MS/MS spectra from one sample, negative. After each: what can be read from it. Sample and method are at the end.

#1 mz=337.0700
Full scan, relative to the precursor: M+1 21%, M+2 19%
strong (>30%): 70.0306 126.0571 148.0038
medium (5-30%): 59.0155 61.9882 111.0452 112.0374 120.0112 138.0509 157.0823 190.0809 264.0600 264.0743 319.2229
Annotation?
Small ions: 70.0306 C3H4NO-, 59.0155 C2H3O2-. Retention time: 1.7 min. Energy setting: 30.

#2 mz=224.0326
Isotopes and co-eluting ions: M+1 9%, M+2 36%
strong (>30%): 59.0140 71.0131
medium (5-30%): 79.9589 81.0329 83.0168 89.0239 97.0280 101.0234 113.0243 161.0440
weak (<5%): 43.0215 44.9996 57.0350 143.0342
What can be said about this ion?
Tentative composition C7H11ClNO5-. Estimated probability 0.53. Retention time: 1.7 min. Energy setting: 30.
Peak formulas, by exact mass: 59.0140 C2H3O2- (C5H8ClNO3 lost) | 71.0131 C3H3O2- (C4H8ClNO3 lost) | 81.0329 C5H5O- (C2H6ClNO4 lost) | 89.0239 C3H5O3- (C4H6ClNO2 lost) | 97.0280 C5H5O2- (C2H6ClNO3 lost) | 101.0234 C4H5O3- (C3H6ClNO2 lost) | 113.0243 C5H5O3- (C2H6ClNO2 lost) | 143.0342 C6H7O4- (CH4ClNO lost) | 161.0440 C6H9O5- (CH2ClN lost)

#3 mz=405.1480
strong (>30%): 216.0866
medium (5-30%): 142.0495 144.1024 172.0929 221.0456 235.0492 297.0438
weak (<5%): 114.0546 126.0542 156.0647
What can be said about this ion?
Candidate ion formulas, none certain: C20H25N2O5S- 0.53. Top candidate: [M-H]- of C20H26N2O5S. Under C20H25N2O5S-: assigned ions: 221.0456 C11H9O5-, 156.0647 C7H10NO3-, 144.1024 C7H14NO2-, 142.0495 C6H8NO3-, 126.0542 C6H8NO2-. Retention time: 1.7 min. Energy setting: 30.

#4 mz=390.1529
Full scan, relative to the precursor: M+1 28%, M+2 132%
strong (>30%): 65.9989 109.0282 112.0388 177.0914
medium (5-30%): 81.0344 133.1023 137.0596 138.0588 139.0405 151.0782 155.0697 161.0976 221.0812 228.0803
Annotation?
Ion C20H24NO7-, likely [M-H]- of C20H25NO7; structure open. Estimated probability 0.90. Retention time: 1.7 min. Energy setting: 30.
Peak formulas, by exact mass: 65.9989 C3NO- | 81.0344 C5H5O- | 109.0282 C6H5O2- | 112.0388 C5H6NO2- | 133.1023 C10H13- | 137.0596 C8H9O2- | 139.0405 C7H7O3- | 155.0697 C8H11O3- | 161.0976 C11H13O- | 177.0914 C11H13O2- | 221.0812 C12H13O4- (C8H11NO3 lost) | 228.0803 C17H10N- (C3H14O7 lost)

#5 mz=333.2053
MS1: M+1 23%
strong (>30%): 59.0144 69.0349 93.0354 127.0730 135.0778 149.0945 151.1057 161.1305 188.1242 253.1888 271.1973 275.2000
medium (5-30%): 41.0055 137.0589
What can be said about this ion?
Ion C20H29O4-, likely [M-H]- of C20H30O4; structure open. Much of the strong signal is not assigned to this ion. Retention time: 1.7 min. Energy setting: 30.

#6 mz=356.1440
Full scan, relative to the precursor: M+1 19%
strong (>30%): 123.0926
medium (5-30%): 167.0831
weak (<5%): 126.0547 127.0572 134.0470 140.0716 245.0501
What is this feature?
Candidate ion formulas, none certain: C19H22N3O2S- 0.23. Retention time: 1.7 min. Energy setting: 30.

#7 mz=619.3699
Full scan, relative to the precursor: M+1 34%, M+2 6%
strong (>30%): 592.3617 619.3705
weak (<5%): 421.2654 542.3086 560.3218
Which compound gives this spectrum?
Candidate ion formulas, none certain: C32H51N4O8- 0.10. Losses from the precursor: HCN to 592.3617. Retention time: 1.7 min. Energy setting: 30.

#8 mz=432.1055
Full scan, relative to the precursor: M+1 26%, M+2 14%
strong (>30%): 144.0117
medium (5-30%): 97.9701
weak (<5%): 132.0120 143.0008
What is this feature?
Candidate ion formulas, none certain: C16H22N3O9S- 0.48. Retention time: 1.7 min. Energy setting: 30.

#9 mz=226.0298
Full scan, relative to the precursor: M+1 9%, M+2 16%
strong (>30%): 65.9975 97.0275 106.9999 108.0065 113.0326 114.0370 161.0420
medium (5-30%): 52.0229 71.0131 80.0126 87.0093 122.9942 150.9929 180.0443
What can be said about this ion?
Small ions: 87.0093 C3H3O3-, 71.0131 C3H3O2-. Retention time: 1.7 min. Energy setting: 30.

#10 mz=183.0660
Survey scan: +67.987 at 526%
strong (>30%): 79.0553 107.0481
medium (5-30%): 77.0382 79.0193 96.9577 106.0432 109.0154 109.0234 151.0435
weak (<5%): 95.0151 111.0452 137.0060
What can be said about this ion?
Ion C9H11O4-, likely [M-H]- of C9H12O4; structure open. Much of the strong signal is not assigned to this ion. Retention time: 1.8 min. Energy setting: 30.

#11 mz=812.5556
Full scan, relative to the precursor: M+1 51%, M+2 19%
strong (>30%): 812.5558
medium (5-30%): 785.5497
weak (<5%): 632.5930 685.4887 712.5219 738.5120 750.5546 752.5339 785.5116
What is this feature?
Losses from the precursor: HCN to 785.5497, C2H4O2 to 752.5339. Retention time: 1.7 min. Energy setting: 30.

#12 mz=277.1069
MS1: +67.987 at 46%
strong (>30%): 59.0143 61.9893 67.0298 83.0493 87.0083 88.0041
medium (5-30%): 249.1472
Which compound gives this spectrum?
Tentative composition C15H17O5-. This scan alone may not settle the call. Much of the strong signal is not assigned to this ion. Retention time: 1.7 min. Energy setting: 30.

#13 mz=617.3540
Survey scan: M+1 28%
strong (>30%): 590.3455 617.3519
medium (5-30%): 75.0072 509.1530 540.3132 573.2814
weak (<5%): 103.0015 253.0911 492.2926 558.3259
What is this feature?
Losses from the precursor: HCN to 590.3455. Small ions: 75.0072 C2H3O3-. Retention time: 1.7 min. Energy setting: 30.

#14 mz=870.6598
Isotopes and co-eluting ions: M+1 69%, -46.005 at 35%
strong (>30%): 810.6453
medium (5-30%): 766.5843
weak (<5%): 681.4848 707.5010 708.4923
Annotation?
Tentative composition C49H92NO11-. Estimated probability 0.72. Retention time: 1.7 min. Energy setting: 30.
Peak formulas, by exact mass: 766.5843 C44H80NO9- (C5H12O2 lost) | 810.6453 C47H88NO9- (C2H4O2 lost)

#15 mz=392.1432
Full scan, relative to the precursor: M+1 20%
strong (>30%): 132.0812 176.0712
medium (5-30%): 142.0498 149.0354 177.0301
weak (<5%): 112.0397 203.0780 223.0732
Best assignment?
Candidate ion formulas, none certain: C18H22N3O7- 0.22. Retention time: 1.7 min. Energy setting: 30.

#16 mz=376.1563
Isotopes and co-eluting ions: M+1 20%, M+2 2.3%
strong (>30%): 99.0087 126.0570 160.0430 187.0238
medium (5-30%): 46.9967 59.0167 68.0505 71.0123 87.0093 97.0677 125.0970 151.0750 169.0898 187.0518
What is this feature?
Small ions: 87.0093 C3H3O3-, 71.0123 C3H3O2-. Retention time: 1.8 min. Energy setting: 30.

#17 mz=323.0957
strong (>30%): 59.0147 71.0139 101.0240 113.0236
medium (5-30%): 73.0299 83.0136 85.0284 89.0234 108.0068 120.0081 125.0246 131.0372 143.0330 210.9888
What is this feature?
Ion C12H19O10-, likely [M-H]- of C12H20O10; structure open. Estimated probability 0.74. Retention time: 1.7 min. Energy setting: 30.
Possible structures for C12H20O10 [M-H]- (probability): OC1C2COC3OC(COC(O2)C(O)C1O)C(O)C(O)C3O, p=0.16 | OCC1OC(O)C(O)C(O)C1OC1OC2COC(C2O)C1O, p=0.03 | not listed, p=0.81
Peak formulas, by exact mass: 59.0147 C2H3O2- | 71.0139 C3H3O2- | 73.0299 C3H5O2- | 83.0136 C4H3O2- | 85.0284 C4H5O2- | 89.0234 C3H5O3- | 101.0240 C4H5O3- | 113.0236 C5H5O3- | 125.0246 C6H5O3- (C6H14O7 lost) | 143.0330 C6H7O4- (C6H12O6 lost)

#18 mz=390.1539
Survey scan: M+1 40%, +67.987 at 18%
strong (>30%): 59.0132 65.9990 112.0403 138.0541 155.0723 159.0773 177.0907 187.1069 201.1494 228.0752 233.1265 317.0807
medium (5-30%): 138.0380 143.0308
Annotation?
Ion C20H24NO7-, likely [M-H]- of C20H25NO7; structure open. This scan alone may not settle the call. Estimated probability 0.87. Retention time: 1.7 min. Energy setting: 30.
Peak formulas, by exact mass: 59.0132 C2H3O2- | 65.9990 C3NO- | 112.0403 C5H6NO2- | 138.0541 C7H8NO2- | 155.0723 C8H11O3- | 177.0907 C11H13O2-

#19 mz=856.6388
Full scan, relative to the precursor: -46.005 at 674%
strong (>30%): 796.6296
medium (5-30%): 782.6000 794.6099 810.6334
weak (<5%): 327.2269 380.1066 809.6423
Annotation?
Tentative composition C48H91NO9P-. Retention time: 1.7 min. Energy setting: 30.

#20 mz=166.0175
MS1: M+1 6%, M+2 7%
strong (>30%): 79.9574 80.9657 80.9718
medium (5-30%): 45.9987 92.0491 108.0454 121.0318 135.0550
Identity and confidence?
Ion C4H8NO4S-, likely [M-H]- of C4H9NO4S; structure open. Estimated probability 0.89. Retention time: 1.8 min. Energy setting: 30.
Possible structures for C4H9NO4S [M-H]- (probability): N-Acetyltaurine, CC(=O)NCCS(=O)(=O)O, p=0.11 | not listed, p=0.89
Peak formulas, by exact mass: 80.9657 HO3S- (C4H7NO lost)

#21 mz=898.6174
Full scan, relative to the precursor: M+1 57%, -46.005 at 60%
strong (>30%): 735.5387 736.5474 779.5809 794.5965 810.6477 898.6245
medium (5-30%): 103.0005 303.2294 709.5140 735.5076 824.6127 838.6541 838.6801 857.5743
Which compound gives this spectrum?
Tentative composition C49H89NO11P-. Another ion of the same compound would help confirm this. Estimated probability 0.72. Retention time: 1.7 min. Energy setting: 30.
Peak formulas, by exact mass: 303.2294 C20H31O2- | 709.5140 C41H74O7P- (C8H15NO4 lost) | 779.5809 C42H84O10P- (C7H5NO lost) | 824.6127 C47H87NO8P- (C2H2O3 lost) | 898.6245 C49H89NO11P- precursor

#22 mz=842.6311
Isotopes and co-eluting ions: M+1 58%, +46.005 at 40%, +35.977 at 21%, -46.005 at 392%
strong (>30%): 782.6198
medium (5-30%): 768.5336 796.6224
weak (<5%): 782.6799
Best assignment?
Tentative composition C47H88NO11-. Estimated probability 0.72. Retention time: 1.7 min. Energy setting: 30.
Peak formulas, by exact mass: 782.6198 C45H84NO9- (C2H4O2 lost) | 796.6224 C46H86NO9- (CH2O2 lost)

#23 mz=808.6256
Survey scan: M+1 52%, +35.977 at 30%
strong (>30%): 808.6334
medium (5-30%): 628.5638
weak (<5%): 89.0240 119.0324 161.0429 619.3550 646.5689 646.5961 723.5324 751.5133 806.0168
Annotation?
Probably HexCer 41:3;O3, C47H87NO9, as [M-H]-. Estimated probability 0.82. Retention time: 1.7 min. Energy setting: 30.
Peak formulas, by exact mass: 89.0240 C3H5O3- | 628.5638 C41H74NO3- (C6H12O6 lost) | 723.5324 C42H75O9- (C5H11N lost) | 808.6334 C47H86NO9- precursor

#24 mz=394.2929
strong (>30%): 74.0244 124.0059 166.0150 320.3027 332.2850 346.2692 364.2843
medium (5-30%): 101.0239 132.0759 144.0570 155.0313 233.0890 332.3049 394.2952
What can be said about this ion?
Tentative composition C23H40NO4-. This scan alone may not settle the call. The spectrum may be mixed. Retention time: 1.7 min. Energy setting: 30.

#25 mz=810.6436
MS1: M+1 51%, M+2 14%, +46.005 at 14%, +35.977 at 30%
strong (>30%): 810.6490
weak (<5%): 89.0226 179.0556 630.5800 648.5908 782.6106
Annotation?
Probably HexCer 41:2;O3, C47H89NO9, as [M-H]-. Estimated probability 0.84. Retention time: 1.7 min. Energy setting: 30.
Peak formulas, by exact mass: 89.0226 C3H5O3- | 179.0556 C6H11O6- | 630.5800 C41H76NO3- (C6H12O6 lost) | 648.5908 C41H78NO4- (C6H10O5 lost) | 782.6106 C45H84NO9- (C2H4 lost) | 810.6490 C47H88NO9- precursor

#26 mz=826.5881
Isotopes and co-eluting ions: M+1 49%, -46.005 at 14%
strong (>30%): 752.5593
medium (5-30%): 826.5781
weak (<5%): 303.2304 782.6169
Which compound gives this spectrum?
Tentative composition C46H85NO9P-. This scan alone may not settle the call. Estimated probability 0.86. Retention time: 1.7 min. Energy setting: 30.

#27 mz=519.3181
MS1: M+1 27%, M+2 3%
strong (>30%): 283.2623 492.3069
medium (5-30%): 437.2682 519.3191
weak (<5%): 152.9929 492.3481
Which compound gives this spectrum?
Candidate ion formulas, none certain: C25H48N2O7P- 0.15. Losses from the precursor: HCN to 492.3069. Retention time: 1.7 min. Energy setting: 30.

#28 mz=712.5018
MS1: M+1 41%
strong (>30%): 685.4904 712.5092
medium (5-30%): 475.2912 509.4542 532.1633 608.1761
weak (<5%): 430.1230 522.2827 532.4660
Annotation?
Candidate ion formulas, none certain: C39H70NO10- 0.26. Losses from the precursor: HCN to 685.4904. Retention time: 1.7 min. Energy setting: 30.

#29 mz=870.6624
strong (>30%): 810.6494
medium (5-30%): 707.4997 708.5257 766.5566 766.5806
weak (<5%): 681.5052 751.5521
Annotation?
Tentative composition C49H92NO11-. Another ion of the same compound would help confirm this. Estimated probability 0.86. The spectrum may be mixed. Retention time: 1.7 min. Energy setting: 30.
Peak formulas, by exact mass: 708.5257 C37H74NO11- (C12H18 lost) | 766.5806 C44H80NO9- (C5H12O2 lost) | 810.6494 C47H88NO9- (C2H4O2 lost)

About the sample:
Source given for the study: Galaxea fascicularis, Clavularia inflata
Instrument: ABI Sciex 6600 TripleTOF
Preparation in this study: Frozen holobiont ground, extracted with methanol/acetonitrile/water (2:2:1), dried, reconstituted in acetonitrile/water; HILIC (BEH Amide) LC-MS/MS on TripleTOF 6600, IDA, positive and negative modes.
Study design: Two symbiotic corals, the stony coral Galaxea fascicularis and the soft coral Clavularia inflata, were exposed to acute heat stress (33 °C for 72 h) or kept at 27 °C. Whole holobiont metabolomes were compared to identify lineage-specific thermal responses.
Method: HILIC, negative mode
Time: 72 h
Material: whole coral holobiont
Treatment: control (27 °C)
Data set: Lineage-Specific Thermal Tolerance Mechanisms in Stony and Soft Corals: Insights from Photophysiology and Metabolomics
Repository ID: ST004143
